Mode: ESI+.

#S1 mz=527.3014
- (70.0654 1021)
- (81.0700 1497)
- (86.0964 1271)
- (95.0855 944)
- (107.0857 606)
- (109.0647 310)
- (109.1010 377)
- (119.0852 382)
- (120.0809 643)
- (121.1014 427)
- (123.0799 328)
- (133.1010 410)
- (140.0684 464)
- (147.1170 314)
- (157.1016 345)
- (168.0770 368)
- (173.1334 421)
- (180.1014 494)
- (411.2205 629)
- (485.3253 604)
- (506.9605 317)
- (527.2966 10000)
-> Small ions: 173.1334 C13H17+, 157.1016 C12H13+, 147.1170 C11H15+, 133.1010 C10H13+, 120.0809 C8H10N+, 119.0852 C9H11+, 109.1010 C8H13+, 107.0857 C8H11+, 95.0855 C7H11+, 86.0964 C5H12N+, 81.0700 C6H9+, 70.0654 C4H8N+. RT = 3.4 min

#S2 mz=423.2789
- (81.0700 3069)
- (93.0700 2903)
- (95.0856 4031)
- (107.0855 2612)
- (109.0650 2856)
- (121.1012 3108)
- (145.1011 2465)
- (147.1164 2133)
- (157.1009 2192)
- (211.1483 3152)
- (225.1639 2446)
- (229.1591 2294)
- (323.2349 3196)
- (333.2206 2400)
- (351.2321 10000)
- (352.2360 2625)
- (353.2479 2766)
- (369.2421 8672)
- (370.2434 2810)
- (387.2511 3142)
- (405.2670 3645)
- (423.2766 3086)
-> Precursor loses H2O to 405.2670. Small ions: 157.1009 C12H13+, 147.1164 C11H15+, 145.1011 C11H13+, 107.0855 C8H11+, 95.0856 C7H11+, 93.0700 C7H9+, 81.0700 C6H9+. RT = 3.4 min

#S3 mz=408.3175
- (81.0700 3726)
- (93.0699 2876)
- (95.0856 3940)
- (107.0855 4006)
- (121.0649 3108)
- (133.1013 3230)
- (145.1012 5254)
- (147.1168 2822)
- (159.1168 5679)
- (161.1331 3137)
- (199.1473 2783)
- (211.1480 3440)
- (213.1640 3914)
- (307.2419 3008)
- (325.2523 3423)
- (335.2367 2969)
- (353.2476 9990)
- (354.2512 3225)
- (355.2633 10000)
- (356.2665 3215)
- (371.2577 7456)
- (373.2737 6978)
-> Small ions: 161.1331 C12H17+, 159.1168 C12H15+, 147.1168 C11H15+, 145.1012 C11H13+, 133.1013 C10H13+, 107.0855 C8H11+, 95.0856 C7H11+, 93.0699 C7H9+, 81.0700 C6H9+. RT = 3.4 min

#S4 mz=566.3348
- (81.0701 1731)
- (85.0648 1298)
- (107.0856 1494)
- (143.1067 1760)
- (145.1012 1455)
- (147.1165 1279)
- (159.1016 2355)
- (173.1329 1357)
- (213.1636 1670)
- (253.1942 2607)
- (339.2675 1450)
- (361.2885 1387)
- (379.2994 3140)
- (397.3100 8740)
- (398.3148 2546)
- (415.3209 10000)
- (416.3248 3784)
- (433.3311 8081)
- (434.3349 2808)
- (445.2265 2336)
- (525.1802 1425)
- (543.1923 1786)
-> Best ion formula, uncertain: C27H52NO9S+. RT = 3.5 min

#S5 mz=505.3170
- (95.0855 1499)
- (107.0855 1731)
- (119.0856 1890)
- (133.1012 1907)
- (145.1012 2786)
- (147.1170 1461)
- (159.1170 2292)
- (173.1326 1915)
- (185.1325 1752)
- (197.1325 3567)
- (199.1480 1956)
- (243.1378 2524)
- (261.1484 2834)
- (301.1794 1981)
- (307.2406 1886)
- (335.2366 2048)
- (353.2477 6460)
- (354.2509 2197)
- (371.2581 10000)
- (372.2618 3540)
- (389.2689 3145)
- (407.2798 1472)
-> C29H45O7+; most likely C29H44O7 as [M+H]+. No structure assigned. This scan alone may not settle the call. RT = 3.5 min.
Peaks:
95.0855 C7H11+
107.0855 C8H11+
119.0856 C9H11+
133.1012 C10H13+
145.1012 C11H13+
147.1170 C11H15+
159.1170 C12H15+
173.1326 C13H17+
185.1325 C14H17+
197.1325 C15H17+
199.1480 C15H19+
243.1378 C16H19O2+
261.1484 C16H21O3+
301.1794 C19H25O3+
307.2406 C23H31+
353.2477 C24H33O2+
371.2581 C24H35O3+
389.2689 C24H37O4+
407.2798 C24H39O5+ (C5H6O2 lost)

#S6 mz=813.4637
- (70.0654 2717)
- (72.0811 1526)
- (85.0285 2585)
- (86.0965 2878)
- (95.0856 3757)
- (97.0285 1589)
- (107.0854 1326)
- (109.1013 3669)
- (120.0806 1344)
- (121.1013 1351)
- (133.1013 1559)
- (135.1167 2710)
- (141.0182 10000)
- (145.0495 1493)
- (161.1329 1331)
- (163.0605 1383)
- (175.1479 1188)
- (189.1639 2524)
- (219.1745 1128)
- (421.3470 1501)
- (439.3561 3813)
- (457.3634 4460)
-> Small ions: 161.1329 C12H17+, 135.1167 C10H15+, 133.1013 C10H13+, 120.0806 C8H10N+, 109.1013 C8H13+, 107.0854 C8H11+, 95.0856 C7H11+, 86.0965 C5H12N+, 85.0285 C4H5O2+, 72.0811 C4H10N+, 70.0654 C4H8N+. RT = 3.5 min

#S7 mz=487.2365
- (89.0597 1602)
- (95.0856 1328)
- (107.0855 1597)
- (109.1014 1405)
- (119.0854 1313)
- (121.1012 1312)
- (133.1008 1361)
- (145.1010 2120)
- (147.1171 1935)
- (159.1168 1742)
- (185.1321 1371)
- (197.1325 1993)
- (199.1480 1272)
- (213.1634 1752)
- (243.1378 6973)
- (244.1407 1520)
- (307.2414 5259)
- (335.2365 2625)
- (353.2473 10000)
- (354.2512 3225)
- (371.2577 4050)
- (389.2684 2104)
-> C24H39O8S+; most likely C24H38O8S as [M+H]+. No structure assigned. Likely class: Steroids and steroid derivatives. RT = 3.5 min.
Peaks:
89.0597 C4H9O2+
95.0856 C7H11+
107.0855 C8H11+
109.1014 C8H13+
119.0854 C9H11+
133.1008 C10H13+
145.1010 C11H13+
147.1171 C11H15+
159.1168 C12H15+
185.1321 C14H17+
197.1325 C15H17+
199.1480 C15H19+
213.1634 C16H21+
243.1378 C16H19O2+
307.2414 C23H31+
389.2684 C24H37O4+ (H2O4S lost)

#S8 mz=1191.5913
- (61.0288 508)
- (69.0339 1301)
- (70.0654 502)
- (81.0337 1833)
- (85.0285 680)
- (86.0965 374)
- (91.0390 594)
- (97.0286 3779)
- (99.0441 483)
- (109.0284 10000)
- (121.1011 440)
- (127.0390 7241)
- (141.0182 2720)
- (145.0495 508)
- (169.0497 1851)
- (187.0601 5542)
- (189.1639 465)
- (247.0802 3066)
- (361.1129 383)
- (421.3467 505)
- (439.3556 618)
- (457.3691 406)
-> Small ions: 91.0390 C3H7O3+, 85.0285 C4H5O2+, 70.0654 C4H8N+, 69.0339 C4H5O+, 61.0288 C2H5O2+. RT = 3.5 min

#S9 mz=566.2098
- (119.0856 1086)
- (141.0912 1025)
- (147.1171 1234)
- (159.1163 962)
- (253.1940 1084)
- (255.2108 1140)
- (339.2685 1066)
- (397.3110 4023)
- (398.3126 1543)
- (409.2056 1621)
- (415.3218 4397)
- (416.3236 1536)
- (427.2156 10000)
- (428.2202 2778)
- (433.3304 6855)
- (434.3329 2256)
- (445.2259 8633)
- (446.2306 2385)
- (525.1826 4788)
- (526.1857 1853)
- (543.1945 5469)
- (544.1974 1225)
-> Best ion formula, uncertain: C31H33O10+. What was isolated is the M+1 isotope of that ion. RT = 3.5 min

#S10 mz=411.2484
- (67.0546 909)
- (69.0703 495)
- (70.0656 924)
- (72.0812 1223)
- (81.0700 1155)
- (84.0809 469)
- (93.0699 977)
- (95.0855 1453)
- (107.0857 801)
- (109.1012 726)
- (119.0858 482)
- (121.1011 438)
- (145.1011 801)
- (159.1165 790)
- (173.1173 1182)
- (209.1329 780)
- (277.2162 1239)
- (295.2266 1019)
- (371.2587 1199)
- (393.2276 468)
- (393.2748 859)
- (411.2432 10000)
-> Small ions: 159.1165 C12H15+, 145.1011 C11H13+, 119.0858 C9H11+, 109.1012 C8H13+, 107.0857 C8H11+, 95.0855 C7H11+, 93.0699 C7H9+, 84.0809 C5H10N+, 81.0700 C6H9+, 72.0812 C4H10N+, 70.0656 C4H8N+, 69.0703 C5H9+, 67.0546 C5H7+. Candidate ion formulas, none certain: C21H35N2O6+ 0.24. RT = 3.5 min

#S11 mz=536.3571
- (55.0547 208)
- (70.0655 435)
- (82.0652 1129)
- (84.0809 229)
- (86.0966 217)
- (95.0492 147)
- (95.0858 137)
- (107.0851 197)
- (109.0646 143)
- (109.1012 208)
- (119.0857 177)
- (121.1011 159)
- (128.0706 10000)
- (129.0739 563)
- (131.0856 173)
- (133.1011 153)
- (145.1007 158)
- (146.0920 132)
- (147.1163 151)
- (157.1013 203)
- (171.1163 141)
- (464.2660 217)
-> Best ion formula, uncertain: C30H50NO7+. RT = 3.5 min.
Peaks:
70.0655 C4H8N+
82.0652 C5H8N+
128.0706 C6H10NO2+

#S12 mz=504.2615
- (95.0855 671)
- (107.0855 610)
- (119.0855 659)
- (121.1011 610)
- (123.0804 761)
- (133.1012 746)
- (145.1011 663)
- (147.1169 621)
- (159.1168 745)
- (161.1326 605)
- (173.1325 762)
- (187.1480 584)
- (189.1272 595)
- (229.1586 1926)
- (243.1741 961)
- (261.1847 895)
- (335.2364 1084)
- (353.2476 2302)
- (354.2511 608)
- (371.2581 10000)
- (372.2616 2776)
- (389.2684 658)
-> The ion is C24H42NO8S+. RT = 3.5 min

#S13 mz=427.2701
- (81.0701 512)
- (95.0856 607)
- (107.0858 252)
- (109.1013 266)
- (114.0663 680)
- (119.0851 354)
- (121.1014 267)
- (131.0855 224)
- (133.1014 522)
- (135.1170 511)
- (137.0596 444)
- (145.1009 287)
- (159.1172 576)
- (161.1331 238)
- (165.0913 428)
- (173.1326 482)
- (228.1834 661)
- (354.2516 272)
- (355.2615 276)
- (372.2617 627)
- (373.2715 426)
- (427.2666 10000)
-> Small ions: 173.1326 C13H17+, 161.1331 C12H17+, 159.1172 C12H15+, 145.1009 C11H13+, 135.1170 C10H15+, 133.1014 C10H13+, 131.0855 C10H11+, 119.0851 C9H11+, 109.1013 C8H13+, 107.0858 C8H11+, 95.0856 C7H11+, 81.0701 C6H9+. RT = 3.5 min

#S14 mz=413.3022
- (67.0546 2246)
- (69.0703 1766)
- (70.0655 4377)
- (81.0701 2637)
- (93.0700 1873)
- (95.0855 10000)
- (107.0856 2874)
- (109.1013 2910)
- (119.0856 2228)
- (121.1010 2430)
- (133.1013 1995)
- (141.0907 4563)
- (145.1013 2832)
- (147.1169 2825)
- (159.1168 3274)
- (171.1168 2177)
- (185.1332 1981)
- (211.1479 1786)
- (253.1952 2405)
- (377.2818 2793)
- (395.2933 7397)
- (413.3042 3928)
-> Precursor loses H2O to 395.2933, 2 H2O to 377.2818. Small ions: 171.1168 C13H15+, 159.1168 C12H15+, 147.1169 C11H15+, 145.1013 C11H13+, 133.1013 C10H13+, 119.0856 C9H11+, 109.1013 C8H13+, 107.0856 C8H11+, 95.0855 C7H11+, 93.0700 C7H9+, 81.0701 C6H9+, 70.0655 C4H8N+, 69.0703 C5H9+, 67.0546 C5H7+. RT = 3.6 min

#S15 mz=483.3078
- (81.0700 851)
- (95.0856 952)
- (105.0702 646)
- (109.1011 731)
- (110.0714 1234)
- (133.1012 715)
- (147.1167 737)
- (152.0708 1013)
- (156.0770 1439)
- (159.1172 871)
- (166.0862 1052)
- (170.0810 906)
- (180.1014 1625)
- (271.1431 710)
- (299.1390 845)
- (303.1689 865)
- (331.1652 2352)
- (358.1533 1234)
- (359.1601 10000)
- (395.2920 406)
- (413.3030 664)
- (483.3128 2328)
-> The ion is C28H44NaO5+. Another ion of the same compound would help confirm this. Some main peaks are unassigned, so the spectrum may be mixed. RT = 3.6 min

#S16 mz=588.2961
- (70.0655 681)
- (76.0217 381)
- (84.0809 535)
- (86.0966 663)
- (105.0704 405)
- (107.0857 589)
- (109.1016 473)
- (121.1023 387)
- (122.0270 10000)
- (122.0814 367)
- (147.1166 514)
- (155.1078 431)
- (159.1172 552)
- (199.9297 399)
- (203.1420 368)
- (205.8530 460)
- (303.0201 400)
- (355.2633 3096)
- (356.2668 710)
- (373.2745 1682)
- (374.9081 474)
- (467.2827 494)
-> Small ions: 159.1172 C12H15+, 147.1166 C11H15+, 107.0857 C8H11+, 86.0966 C5H12N+, 84.0809 C5H10N+, 70.0655 C4H8N+. RT = 3.6 min

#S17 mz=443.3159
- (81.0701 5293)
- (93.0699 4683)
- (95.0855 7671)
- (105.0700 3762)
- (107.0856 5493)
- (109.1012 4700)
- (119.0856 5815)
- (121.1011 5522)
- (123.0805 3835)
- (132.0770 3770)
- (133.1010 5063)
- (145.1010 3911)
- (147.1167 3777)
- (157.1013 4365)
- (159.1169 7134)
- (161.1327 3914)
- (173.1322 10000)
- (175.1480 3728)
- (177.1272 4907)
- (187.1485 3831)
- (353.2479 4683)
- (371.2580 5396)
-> Small ions: 173.1322 C13H17+, 161.1327 C12H17+, 159.1169 C12H15+, 157.1013 C12H13+, 147.1167 C11H15+, 145.1010 C11H13+, 133.1010 C10H13+, 119.0856 C9H11+, 109.1012 C8H13+, 107.0856 C8H11+, 105.0700 C8H9+, 95.0855 C7H11+, 93.0699 C7H9+, 81.0701 C6H9+. RT = 3.6 min

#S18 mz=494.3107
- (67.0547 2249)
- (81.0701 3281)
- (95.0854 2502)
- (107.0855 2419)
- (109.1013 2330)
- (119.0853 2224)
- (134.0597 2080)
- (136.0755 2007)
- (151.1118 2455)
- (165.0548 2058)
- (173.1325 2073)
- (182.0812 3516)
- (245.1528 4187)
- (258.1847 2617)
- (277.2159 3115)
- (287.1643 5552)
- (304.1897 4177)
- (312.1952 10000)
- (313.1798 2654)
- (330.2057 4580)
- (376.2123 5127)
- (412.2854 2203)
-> C27H44NO7+; most likely C27H43NO7 as [M+H]+. No structure assigned. RT = 3.6 min.
Peaks:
67.0547 C5H7+
81.0701 C6H9+
95.0854 C7H11+
107.0855 C8H11+
109.1013 C8H13+
119.0853 C9H11+
134.0597 C8H8NO+
136.0755 C8H10NO+
151.1118 C10H15O+
165.0548 C9H9O3+
173.1325 C13H17+
182.0812 C9H12NO3+
245.1528 C16H21O2+
258.1847 C17H24NO+
277.2159 C18H29O2+
287.1643 C18H23O3+
304.1897 C18H26NO3+
312.1952 C17H28O5+•
330.2057 C20H28NO3+
376.2123 C21H30NO5+
412.2854 C26H38NO3+ (CH6O4 lost)

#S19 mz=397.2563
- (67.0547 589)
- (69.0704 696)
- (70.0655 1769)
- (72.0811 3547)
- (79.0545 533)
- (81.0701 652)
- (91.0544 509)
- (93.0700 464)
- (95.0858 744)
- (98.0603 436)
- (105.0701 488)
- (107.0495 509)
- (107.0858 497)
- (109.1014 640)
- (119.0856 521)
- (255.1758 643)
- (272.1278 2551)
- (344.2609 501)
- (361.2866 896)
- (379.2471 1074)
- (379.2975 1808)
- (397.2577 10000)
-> Precursor loses H2O to 379.2471. Small ions: 119.0856 C9H11+, 109.1014 C8H13+, 107.0858 C8H11+, 107.0495 C7H7O+, 105.0701 C8H9+, 95.0858 C7H11+, 93.0700 C7H9+, 91.0544 C7H7+, 81.0701 C6H9+, 79.0545 C6H7+, 72.0811 C4H10N+, 70.0655 C4H8N+, 69.0704 C5H9+, 67.0547 C5H7+. RT = 3.6 min

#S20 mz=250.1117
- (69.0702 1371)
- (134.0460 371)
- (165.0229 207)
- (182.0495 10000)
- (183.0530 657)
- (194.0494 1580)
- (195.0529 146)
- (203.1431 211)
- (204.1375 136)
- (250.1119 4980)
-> [M+H]+ of C11H15N5S; best candidate, uncertain: N-(3-methylbut-2-enyl)-2-methylsulfanyl-7H-purin-6-amine, CSc1nc(NCC=C(C)C)c2[nH]cnc2n1. RT = 3.6 min.
Peaks:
69.0702 C5H9+
182.0495 C6H8N5S+ (C5H8 lost)
194.0494 C7H8N5S+ (C4H8 lost)
250.1119 C11H16N5S+ precursor
Ranked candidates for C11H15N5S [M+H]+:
N-(3-methylbut-2-enyl)-2-methylsulfanyl-7H-purin-6-amine, CSc1nc(NCC=C(C)C)c2[nH]cnc2n1, p=0.62
something else, p=0.38

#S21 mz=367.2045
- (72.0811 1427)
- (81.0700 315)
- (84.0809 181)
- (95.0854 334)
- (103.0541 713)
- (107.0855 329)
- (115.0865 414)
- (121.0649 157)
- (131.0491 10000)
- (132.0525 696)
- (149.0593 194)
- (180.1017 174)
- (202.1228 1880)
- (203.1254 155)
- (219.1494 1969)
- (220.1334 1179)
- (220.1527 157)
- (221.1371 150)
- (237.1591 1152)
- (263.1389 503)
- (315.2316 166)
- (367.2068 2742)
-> Small ions: 103.0541 C8H7+, 72.0811 C4H10N+. Candidate ion formulas, none certain: C19H31N2O3S+ 0.29. RT = 3.6 min

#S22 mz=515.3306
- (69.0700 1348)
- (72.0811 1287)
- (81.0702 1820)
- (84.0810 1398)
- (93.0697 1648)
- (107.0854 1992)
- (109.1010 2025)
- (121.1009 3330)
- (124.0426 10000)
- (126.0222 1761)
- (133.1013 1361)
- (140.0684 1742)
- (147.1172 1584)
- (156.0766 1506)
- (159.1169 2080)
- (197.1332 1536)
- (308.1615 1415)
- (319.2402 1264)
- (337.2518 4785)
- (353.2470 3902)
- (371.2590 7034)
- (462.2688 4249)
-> Small ions: 159.1169 C12H15+, 147.1172 C11H15+, 133.1013 C10H13+, 109.1010 C8H13+, 107.0854 C8H11+, 93.0697 C7H9+, 84.0810 C5H10N+, 81.0702 C6H9+, 72.0811 C4H10N+, 69.0700 C5H9+. RT = 3.6 min

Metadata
Organism or sample type: Mus musculus
Instrument: Q Exactive
Study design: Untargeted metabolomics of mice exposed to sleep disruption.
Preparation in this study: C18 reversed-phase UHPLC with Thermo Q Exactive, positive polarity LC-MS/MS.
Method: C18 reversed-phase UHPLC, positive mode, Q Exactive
Strain: C57BL/6N
Treatment: sleep disruption (group not specified)
Project: ONR MouseStudy
